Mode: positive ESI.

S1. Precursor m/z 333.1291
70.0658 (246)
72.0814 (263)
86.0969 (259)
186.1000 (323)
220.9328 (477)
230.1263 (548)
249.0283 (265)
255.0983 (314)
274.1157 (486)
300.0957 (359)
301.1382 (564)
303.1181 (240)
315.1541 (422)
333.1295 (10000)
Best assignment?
Small ions: 86.0969 C5H12N+, 72.0814 C4H10N+, 70.0658 C4H8N+. Possible markers: 86.0969 (leucine or isoleucine immonium), 70.0658 (proline immonium). No formula scored well. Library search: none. RT 1.2 min.

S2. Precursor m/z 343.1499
218.2142 (1128)
233.0915 (201)
253.1174 (261)
255.0968 (292)
282.1212 (417) [C13H18N2O5+•]
283.1286 (516) [C13H19N2O5+ loss of C2H4O2]
293.1129 (1050) [C14H17N2O5+ loss of CH6O2]
297.1083 (700) [C13H17N2O6+ loss of C2H6O]
297.1447 (670) [C14H21N2O5+ loss of CH2O2]
301.6864 (204)
310.1158 (373) [C14H18N2O6+•]
320.0737 (336)
328.1260 (532)
343.1495 (10000) [C15H23N2O7+ precursor]
What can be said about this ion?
Ion C15H23N2O7+, likely [M+H]+ of C15H22N2O7; structure open. Confidence 0.98. RT 1.2 min.

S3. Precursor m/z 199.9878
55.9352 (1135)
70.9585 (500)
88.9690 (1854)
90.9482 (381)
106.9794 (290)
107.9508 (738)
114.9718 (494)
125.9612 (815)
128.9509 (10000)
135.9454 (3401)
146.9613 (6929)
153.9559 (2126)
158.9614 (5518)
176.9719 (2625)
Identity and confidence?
Reads as inorganic or metal-containing ion. Confidence 0.80. RT 1.2 min.

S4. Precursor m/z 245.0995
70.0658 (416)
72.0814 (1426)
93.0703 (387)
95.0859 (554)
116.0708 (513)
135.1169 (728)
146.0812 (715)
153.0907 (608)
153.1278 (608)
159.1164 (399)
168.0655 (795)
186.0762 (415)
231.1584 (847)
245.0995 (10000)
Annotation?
Small ions: 168.0655 C8H10NO3+, 116.0708 C5H10NO2+, 95.0859 C7H11+, 93.0703 C7H9+, 72.0814 C4H10N+. No formula scored well. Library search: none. RT 1.3 min.

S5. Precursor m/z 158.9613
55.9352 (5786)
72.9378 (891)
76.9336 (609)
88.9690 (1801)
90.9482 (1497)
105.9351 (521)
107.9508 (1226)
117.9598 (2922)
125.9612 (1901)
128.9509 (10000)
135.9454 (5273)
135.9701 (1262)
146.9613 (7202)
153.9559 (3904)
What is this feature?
Reads as inorganic or metal-containing ion. Confidence 0.80. RT 1.3 min.

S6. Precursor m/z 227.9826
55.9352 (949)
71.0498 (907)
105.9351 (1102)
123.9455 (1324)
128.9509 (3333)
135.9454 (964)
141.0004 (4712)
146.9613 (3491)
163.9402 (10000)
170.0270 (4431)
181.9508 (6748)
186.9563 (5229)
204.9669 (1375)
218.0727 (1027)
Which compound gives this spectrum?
Reads as inorganic or metal-containing ion. Confidence 0.80. RT 1.3 min.

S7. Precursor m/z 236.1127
60.0451 (530) [C2H6NO+]
84.0450 (1677) [C4H6NO+]
96.0448 (427) [C5H6NO+]
97.0287 (397)
98.0605 (908) [C5H8NO+]
126.0551 (5894) [C6H8NO2+]
127.0391 (383)
138.0550 (10000) [C7H8NO2+ loss of C2H10O4]
144.0655 (2534) [C6H10NO3+ loss of C3H8O3]
168.0655 (4001) [C8H10NO3+ loss of CH8O3]
186.0761 (2991) [C8H12NO4+ loss of CH6O2]
204.0867 (3315) [C8H14NO5+ loss of CH4O]
217.1247 (2712)
236.1123 (718) [C9H18NO6+ precursor]
Which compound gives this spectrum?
[M+H]+ of C9H17NO6; probably Methyl 2-acetamido-2-deoxy-glucopyranoside, COC1OC(CO)C(O)C(O)C1NC(C)=O or a near isomer. Confidence 0.76. RT 1.3 min.

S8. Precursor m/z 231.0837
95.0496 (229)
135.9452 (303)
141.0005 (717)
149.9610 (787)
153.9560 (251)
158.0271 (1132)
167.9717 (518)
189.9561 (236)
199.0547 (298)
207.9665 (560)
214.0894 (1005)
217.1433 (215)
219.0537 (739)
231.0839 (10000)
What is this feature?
Ion formula probably C8H16NaO6+. The call may need more than this one scan. RT 1.3 min.

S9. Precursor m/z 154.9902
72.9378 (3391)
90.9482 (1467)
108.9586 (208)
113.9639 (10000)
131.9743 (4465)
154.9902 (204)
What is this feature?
Reads as inorganic or metal-containing ion. Confidence 0.80. RT 1.3 min.

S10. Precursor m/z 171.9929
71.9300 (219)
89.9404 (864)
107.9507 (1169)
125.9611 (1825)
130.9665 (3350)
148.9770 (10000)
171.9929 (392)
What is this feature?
Reads as inorganic or metal-containing ion. Confidence 0.80. RT 1.3 min.

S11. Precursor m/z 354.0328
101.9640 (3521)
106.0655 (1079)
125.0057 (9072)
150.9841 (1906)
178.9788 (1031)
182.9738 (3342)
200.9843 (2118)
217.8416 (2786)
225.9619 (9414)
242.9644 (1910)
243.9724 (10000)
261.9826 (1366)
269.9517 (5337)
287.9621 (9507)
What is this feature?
Reads as inorganic or metal-containing ion. Confidence 0.80. RT 1.4 min.

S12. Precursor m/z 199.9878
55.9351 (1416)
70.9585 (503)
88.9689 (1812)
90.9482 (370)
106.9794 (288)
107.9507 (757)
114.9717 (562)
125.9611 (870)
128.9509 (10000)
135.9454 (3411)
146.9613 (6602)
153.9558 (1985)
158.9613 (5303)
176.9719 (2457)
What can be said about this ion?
Reads as inorganic or metal-containing ion. Confidence 0.80. RT 1.4 min.

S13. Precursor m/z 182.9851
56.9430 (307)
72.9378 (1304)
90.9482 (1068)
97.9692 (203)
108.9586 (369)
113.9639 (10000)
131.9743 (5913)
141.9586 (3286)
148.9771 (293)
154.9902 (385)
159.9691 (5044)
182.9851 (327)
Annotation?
Reads as inorganic or metal-containing ion. Confidence 0.80. RT 1.4 min.

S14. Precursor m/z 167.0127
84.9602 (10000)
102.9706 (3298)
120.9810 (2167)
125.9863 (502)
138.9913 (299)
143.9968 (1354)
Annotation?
Reads as inorganic or metal-containing ion. Confidence 0.80. RT 1.4 min.

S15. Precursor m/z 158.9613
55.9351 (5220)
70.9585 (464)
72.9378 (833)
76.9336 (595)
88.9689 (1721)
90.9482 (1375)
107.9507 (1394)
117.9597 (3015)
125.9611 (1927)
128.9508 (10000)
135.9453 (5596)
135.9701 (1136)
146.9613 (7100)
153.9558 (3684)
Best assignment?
Reads as inorganic or metal-containing ion. Confidence 0.80. RT 1.4 min.

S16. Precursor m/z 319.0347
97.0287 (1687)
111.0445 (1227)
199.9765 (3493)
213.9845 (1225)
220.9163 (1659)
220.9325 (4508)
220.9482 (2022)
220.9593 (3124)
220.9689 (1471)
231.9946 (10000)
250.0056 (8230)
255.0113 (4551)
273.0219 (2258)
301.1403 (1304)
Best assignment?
Small ions: 111.0445 C6H7O2+, 97.0287 C5H5O2+. No formula scored well. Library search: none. RT 1.4 min.

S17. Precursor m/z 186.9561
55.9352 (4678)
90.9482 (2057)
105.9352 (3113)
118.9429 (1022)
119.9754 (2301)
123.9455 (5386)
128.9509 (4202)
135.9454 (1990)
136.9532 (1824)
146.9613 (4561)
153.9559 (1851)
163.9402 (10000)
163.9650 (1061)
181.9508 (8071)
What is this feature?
Reads as inorganic or metal-containing ion. Confidence 0.80. RT 1.4 min.

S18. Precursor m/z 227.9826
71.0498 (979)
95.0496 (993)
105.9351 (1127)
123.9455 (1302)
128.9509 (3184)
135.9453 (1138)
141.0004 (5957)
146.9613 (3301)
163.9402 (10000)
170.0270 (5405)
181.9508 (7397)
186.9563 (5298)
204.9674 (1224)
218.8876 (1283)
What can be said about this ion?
Reads as inorganic or metal-containing ion. Confidence 0.80. RT 1.4 min.

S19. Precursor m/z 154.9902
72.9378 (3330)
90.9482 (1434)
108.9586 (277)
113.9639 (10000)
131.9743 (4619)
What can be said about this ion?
Reads as inorganic or metal-containing ion. Confidence 0.80. RT 1.4 min.

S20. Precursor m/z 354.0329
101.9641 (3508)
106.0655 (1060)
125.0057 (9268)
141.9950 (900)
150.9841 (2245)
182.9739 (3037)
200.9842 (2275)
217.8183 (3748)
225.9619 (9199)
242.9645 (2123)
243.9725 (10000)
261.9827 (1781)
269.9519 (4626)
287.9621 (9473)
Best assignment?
Reads as inorganic or metal-containing ion. Confidence 0.80. RT 1.4 min.

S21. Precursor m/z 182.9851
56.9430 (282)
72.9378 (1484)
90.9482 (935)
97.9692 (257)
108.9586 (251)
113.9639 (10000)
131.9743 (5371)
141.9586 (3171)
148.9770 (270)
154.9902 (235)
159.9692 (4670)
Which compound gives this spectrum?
Reads as inorganic or metal-containing ion. Confidence 0.80. RT 1.5 min.

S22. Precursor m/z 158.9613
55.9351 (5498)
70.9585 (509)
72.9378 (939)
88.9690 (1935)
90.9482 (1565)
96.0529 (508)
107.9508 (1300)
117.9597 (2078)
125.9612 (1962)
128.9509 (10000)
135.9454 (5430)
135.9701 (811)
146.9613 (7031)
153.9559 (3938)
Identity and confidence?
Reads as inorganic or metal-containing ion. Confidence 0.80. RT 1.5 min.

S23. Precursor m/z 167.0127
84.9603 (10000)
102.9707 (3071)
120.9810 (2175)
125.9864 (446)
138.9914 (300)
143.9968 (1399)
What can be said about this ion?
Reads as inorganic or metal-containing ion. Confidence 0.80. RT 1.5 min.

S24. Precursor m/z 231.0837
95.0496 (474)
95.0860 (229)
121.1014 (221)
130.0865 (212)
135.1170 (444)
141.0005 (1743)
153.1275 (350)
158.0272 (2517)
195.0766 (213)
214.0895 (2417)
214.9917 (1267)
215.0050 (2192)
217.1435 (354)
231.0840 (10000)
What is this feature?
Ion formula probably C8H16NaO6+. The call may need more than this one scan. Some main peaks are unassigned, so the spectrum may be mixed. RT 1.5 min.

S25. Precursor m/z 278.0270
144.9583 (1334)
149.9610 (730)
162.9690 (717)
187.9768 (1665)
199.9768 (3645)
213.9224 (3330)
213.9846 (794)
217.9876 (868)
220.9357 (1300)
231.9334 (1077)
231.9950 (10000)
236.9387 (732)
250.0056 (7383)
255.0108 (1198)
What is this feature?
Reads as inorganic or metal-containing ion. Confidence 0.80. RT 1.5 min.

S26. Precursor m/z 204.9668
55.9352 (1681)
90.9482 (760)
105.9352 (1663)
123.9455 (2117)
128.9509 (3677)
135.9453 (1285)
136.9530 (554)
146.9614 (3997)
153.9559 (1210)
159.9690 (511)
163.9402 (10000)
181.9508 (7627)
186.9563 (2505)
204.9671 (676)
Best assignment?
Reads as inorganic or metal-containing ion. Confidence 0.80. RT 1.5 min.

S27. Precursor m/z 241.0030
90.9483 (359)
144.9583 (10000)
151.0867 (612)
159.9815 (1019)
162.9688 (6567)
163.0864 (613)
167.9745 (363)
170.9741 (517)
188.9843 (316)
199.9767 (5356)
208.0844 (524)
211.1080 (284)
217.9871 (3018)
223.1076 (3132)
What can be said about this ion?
Reads as inorganic or metal-containing ion. Confidence 0.80. RT 1.5 min.

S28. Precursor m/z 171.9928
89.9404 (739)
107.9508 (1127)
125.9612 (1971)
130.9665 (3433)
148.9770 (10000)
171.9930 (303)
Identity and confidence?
Reads as inorganic or metal-containing ion. Confidence 0.80. RT 1.5 min.

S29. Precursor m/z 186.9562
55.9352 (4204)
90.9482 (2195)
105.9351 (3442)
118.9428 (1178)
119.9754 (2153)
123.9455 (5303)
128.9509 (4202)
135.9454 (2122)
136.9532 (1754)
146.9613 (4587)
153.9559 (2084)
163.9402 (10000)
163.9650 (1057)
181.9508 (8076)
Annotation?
Reads as inorganic or metal-containing ion. Confidence 0.80. RT 1.5 min.

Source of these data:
Species named by the depositors: Synechococcus and Environmental
MS platform: Q-Exactive HF
Preparation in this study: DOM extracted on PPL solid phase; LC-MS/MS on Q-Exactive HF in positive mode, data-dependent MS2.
Run details: method: Q-Exactive HF, positive mode, MS2
Study: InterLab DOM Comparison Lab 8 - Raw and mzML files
